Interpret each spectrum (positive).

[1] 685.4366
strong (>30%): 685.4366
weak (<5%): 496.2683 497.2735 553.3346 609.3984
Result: Ion formula probably C42H63NaO4P+. This ion alone may not settle the call. tR 655 s.

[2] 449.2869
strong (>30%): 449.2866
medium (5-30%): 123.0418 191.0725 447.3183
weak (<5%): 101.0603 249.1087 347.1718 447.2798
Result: Ion formula probably C24H42NaO6+. This ion alone may not settle the call. tR 616 s.

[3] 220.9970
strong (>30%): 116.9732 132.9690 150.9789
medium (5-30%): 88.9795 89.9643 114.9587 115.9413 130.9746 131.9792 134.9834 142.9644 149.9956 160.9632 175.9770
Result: Likely inorganic or metal-containing ion. tR 735 s.

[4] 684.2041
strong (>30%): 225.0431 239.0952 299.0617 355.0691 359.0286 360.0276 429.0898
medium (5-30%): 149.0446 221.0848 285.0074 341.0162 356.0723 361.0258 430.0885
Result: Likely siloxane background ion. This scan alone may not settle the call. tR 674 s.

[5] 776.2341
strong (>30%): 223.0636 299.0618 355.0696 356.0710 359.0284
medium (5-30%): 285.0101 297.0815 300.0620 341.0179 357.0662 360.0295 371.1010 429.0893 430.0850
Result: Likely siloxane background ion. tR 585 s.

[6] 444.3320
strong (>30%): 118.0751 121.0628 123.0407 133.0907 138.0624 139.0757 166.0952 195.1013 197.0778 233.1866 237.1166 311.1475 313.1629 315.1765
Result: Composition C24H46NO6+; not identified further. This scan alone may not settle the call. tR 626 s.

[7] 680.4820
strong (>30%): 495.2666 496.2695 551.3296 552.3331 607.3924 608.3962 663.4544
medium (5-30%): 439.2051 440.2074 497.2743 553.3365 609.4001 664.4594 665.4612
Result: Likely Tris(2,4-di-tert-butylphenyl)phosphate, CC(C)(C)c1ccc(OP(=O)(Oc2ccc(C(C)(C)C)cc2C(C)(C)C)Oc2ccc(C(C)(C)C)cc2C(C)(C)C)c(C(C)(C)C)c1 (C42H63O4P, [M+NH4]+). Likely class: Organic phosphoric acids and derivatives. tR 655 s.
Structure candidates for C42H63O4P [M+NH4]+, most likely first: Tris(2,4-di-tert-butylphenyl)phosphate, CC(C)(C)c1ccc(OP(=O)(Oc2ccc(C(C)(C)C)cc2C(C)(C)C)Oc2ccc(C(C)(C)C)cc2C(C)(C)C)c(C(C)(C)C)c1 (80%); not listed (20%)
Peak formulas, by exact mass: 663.4544 = C42H64O4P+; 607.3924 = C38H56O4P+; 551.3296 = C34H48O4P+; 495.2666 = C30H40O4P+

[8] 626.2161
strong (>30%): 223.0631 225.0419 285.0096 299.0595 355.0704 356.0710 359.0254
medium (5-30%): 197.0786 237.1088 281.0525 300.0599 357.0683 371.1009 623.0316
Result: No formula scored well. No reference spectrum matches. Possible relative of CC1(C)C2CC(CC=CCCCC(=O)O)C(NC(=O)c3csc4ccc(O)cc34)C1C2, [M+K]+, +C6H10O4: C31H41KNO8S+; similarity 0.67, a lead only. tR 601 s.

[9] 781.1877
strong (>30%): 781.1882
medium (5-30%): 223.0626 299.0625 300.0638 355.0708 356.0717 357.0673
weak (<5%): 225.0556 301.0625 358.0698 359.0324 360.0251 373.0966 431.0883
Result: Likely siloxane background ion. This scan alone may not settle the call. tR 584 s.

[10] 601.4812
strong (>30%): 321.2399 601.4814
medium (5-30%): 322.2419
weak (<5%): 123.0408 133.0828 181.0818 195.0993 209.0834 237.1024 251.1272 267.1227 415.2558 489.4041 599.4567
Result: Ion formula probably C36H66NaO5+. This scan alone may not settle the call. tR 576 s.
Peak formulas, by exact mass: 601.4814 = precursor; 321.2399 = C18H34NaO3+; 251.1272 = C14H19O4+; 195.0993 = C9H16NaO3+; 123.0408 = C5H8NaO2+

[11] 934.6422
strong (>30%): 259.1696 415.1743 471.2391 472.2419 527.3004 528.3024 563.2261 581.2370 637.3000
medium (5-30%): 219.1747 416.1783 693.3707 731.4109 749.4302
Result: Ion formula probably C56H88NO10+. This scan alone may not settle the call. tR 566 s.
Peak formulas, by exact mass: 637.3000 = C36H45O10+; 581.2370 = C32H37O10+; 527.3004 = C31H43O7+; 471.2391 = C30H33NO4+•; 415.1743 = C23H27O7+; 259.1696 = C17H23O2+; 219.1747 = C15H23O+

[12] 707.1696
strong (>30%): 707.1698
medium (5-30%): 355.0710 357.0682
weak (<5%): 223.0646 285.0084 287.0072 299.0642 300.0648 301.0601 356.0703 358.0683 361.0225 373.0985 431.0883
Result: Likely siloxane background ion. This scan alone may not settle the call. tR 558 s.

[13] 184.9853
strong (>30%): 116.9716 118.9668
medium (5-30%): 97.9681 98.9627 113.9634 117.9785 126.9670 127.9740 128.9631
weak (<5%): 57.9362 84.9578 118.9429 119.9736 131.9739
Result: Likely inorganic or metal-containing ion. tR 732 s.

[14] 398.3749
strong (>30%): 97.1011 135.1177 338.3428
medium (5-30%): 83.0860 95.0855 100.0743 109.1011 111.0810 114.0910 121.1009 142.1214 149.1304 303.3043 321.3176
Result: Fragments with one fitting formula: 121.1009 C9H13+, 114.0910 C6H12NO+, 111.0810 C7H11O+, 109.1011 C8H13+, 97.1011 C7H13+, 95.0855 C7H11+, 83.0860 C6H11+. No formula scored well. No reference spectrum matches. tR 549 s.

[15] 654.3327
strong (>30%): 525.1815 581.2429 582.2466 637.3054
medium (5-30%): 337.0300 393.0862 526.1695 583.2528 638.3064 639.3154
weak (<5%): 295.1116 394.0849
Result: Ion formula probably C33H54NO8P2+. This spectrum alone may not be enough to confirm it. tR 487 s.
Structure candidates for C33H50O8P2 [M+NH4]+, most likely first: CC(C)(C)c1ccc(OP2(=O)OCC3(CO2)COP(=O)(Oc2ccc(C(C)(C)C)cc2C(C)(C)C)OC3)c(C(C)(C)C)c1 (30%); not listed (70%)
Peak formulas, by exact mass: 637.3054 = C33H51O8P2+; 581.2429 = C29H43O8P2+; 525.1815 = C25H35O8P2+; 393.0862 = C15H23O8P2+; 295.1116 = C22H15O+

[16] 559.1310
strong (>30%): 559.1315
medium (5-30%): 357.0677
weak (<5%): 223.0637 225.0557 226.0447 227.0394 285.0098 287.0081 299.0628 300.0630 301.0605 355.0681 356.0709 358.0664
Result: Likely formula C25H26N4O7S2 ([M+H]+, ion C25H27N4O7S2+). This scan alone may not settle the call. tR 496 s.
Structure candidates for C25H26N4O7S2 [M+H]+, most likely first: COc1cccc(C=NNC(=O)C2CN(S(=O)(=O)c3ccccc3)CCN2S(=O)(=O)c2ccccc2)c1O (34%); COc1cc(C=NNC(=O)C2CN(S(=O)(=O)c3ccccc3)CCN2S(=O)(=O)c2ccccc2)ccc1O (5%); not listed (61%)
Peak formulas, by exact mass: 559.1315 = precursor; 226.0447 = C8H8N3O5+

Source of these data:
Organism or sample type: Homo sapiens
MS platform: maXis
This injection: treatment: storage in freezer for 3 months; material: urine
Title: Urine Storage Study 5.16.22
